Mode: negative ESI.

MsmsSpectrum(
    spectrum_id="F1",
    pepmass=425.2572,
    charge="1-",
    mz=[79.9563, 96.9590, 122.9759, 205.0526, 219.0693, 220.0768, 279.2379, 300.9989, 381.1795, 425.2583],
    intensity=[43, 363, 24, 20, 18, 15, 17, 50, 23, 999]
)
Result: Tentative formulas, best first: C20H41O7S- (51% of fragment height). Elutes at 10.0 min. Collision energy 40.

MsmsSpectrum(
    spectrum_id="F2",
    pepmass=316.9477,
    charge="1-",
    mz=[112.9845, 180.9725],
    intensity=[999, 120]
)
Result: Reads as salt cluster ion (C5HO6F6Na2-). Elutes at 10.0 min. Collision energy 40.

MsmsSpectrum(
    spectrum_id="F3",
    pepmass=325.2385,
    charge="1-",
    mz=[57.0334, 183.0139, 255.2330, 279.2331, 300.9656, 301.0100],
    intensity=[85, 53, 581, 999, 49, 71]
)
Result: Ion formula probably C19H33O4-. Elutes at 10.0 min. Collision energy 40.

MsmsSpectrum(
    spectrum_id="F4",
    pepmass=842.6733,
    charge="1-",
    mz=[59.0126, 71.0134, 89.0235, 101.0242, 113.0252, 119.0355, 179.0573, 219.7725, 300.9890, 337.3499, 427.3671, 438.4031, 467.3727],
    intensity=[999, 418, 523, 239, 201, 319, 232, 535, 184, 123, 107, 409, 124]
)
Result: Ion C48H92NO10-, likely [M-H]- of C48H93NO10; structure open. Elutes at 10.0 min. Collision energy 40.
Peak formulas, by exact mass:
- 59.0126 C2H3O2-
- 71.0134 C3H3O2-
- 89.0235 C3H5O3-
- 101.0242 C4H5O3-
- 179.0573 C9H9NO3-•
- 467.3727 C28H51O5-

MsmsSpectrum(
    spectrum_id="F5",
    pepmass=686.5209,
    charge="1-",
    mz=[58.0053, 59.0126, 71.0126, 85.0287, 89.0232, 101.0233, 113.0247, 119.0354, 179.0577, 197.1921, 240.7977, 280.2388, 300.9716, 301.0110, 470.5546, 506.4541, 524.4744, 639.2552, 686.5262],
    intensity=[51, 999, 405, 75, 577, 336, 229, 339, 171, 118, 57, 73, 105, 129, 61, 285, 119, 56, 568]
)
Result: Not annotated. The spectrum may be mixed. Elutes at 10.0 min. Collision energy 40.

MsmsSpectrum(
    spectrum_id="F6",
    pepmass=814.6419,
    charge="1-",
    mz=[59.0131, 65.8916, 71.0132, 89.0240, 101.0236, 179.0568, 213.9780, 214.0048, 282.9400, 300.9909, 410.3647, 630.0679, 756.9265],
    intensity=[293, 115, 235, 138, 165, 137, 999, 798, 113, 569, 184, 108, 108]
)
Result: Ion formula probably C46H88NO10-. This scan alone may not settle the call. Much of the strong signal is not assigned to this ion. Elutes at 10.0 min. Collision energy 40.

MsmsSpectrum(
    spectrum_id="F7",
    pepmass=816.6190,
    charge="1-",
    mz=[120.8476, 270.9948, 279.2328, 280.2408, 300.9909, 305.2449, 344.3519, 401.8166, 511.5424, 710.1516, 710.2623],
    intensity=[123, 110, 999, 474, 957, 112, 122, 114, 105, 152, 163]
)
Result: Ion formula probably C45H86NO11-. This ion alone may not settle the call. The spectrum may be mixed. Elutes at 10.0 min. Collision energy 40.

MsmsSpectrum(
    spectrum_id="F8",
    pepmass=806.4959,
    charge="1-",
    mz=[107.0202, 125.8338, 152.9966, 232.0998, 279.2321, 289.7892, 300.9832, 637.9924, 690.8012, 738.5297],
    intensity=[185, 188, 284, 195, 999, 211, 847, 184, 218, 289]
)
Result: Ion formula probably C42H74NNaO10P-. This ion alone may not settle the call. Elutes at 10.1 min. Collision energy 40.

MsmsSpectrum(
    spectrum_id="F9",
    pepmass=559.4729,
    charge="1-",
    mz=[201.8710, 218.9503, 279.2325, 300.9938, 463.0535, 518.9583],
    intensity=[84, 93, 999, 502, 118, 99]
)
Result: Ion formula probably C36H63O4-. Elutes at 10.0 min. Collision energy 40.
Peak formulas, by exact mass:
- 279.2325 C18H31O2-

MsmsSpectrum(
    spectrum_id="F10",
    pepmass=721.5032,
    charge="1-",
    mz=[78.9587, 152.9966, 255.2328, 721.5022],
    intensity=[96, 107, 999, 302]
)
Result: Composition C38H74O10P-; not identified further. This scan alone may not settle the call. Elutes at 10.0 min. Collision energy 40.

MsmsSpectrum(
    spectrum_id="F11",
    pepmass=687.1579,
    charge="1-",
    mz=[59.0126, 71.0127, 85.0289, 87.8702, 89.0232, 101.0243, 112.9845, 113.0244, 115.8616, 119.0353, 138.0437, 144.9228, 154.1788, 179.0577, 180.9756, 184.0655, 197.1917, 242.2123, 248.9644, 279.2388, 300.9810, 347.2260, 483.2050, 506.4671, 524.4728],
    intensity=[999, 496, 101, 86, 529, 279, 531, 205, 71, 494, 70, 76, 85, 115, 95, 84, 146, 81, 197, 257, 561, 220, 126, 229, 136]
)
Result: Unassigned. Elutes at 10.0 min. Collision energy 40.

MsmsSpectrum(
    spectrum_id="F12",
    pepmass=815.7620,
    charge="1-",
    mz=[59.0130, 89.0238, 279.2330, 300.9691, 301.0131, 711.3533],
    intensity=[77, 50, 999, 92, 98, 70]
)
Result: Unknown. Elutes at 10.0 min. Collision energy 40.

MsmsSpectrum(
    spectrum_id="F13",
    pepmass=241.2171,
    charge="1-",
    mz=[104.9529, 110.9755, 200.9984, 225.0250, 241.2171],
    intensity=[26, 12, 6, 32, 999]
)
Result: Ion formula probably C15H29O2-. Elutes at 10.0 min. Collision energy 40.

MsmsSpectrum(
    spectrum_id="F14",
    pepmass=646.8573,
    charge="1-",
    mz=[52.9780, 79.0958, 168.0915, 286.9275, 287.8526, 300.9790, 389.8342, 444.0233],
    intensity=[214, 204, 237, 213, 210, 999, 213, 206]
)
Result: Reads as inorganic or metal-containing ion. Elutes at 10.0 min. Collision energy 40.

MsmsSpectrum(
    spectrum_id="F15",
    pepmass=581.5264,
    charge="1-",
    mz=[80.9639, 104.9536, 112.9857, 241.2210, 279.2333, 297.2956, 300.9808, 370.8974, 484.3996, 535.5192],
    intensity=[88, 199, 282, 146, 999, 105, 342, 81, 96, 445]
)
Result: Ion formula probably C35H69N2O4-. This ion alone may not settle the call. Elutes at 10.0 min. Collision energy 40.

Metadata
Source: Triticum aestivum
Mass spectrometer: Thermo Q Exactive HF-X Orbitrap
Method: negative polarity, C18
Material: grain
Extract: 80% methanol
Strain: Zhengmai 7698
Sample: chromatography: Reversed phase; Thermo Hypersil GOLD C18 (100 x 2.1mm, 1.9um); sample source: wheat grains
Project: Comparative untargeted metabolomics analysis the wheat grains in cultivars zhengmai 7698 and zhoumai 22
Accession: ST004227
